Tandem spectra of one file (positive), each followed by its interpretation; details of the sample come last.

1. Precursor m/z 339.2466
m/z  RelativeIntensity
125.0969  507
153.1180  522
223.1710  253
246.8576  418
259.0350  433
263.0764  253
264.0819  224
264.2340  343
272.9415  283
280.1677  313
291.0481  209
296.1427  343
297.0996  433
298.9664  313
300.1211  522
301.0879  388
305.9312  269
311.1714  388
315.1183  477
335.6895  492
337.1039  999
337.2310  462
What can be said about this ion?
Best ion formula, uncertain: C18H36NaO4+. Another ion of the same compound would help confirm this. Much of the strong signal is not assigned to this ion. RT = 335 s

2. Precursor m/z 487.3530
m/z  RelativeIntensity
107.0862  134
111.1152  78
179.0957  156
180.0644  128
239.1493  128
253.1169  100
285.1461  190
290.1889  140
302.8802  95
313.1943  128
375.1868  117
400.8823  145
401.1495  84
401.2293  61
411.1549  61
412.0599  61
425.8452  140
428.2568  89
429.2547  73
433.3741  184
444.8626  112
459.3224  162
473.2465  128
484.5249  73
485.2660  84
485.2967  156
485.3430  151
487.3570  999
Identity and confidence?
Neutral losses: C2H4 to 459.3224. By mass alone: 111.1152 C8H15+, 107.0862 C8H11+. RT = 395 s

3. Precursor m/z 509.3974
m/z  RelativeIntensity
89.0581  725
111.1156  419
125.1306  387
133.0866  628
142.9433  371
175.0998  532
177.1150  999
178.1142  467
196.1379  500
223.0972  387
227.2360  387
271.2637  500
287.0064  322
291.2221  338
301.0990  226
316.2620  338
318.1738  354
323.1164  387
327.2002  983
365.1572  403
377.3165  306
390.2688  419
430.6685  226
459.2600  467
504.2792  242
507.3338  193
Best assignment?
By mass alone: 111.1156 C8H15+, 89.0581 C4H9O2+. RT = 420 s

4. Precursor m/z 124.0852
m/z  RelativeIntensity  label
83.0601  146  C4H7N2+ (C2H3N lost)
107.0595  141  C6H7N2+ (NH3 lost)
124.0855  999  precursor
What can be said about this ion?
The ion is C6H10N3+. A better scan would help confirm this. (p = 0.96). RT = 517 s

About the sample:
Sample origin: Homo sapiens
Instrument: maXis
Preparation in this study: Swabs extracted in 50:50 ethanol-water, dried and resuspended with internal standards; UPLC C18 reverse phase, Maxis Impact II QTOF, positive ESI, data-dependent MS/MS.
Sample metadata: material: skin swab, lower back; time: Week 5; clinical group: healthy; method: reverse phase C18, positive ESI, Maxis Impact II
Data set: Lululemon clothes study
Keywords: clothes, beauty
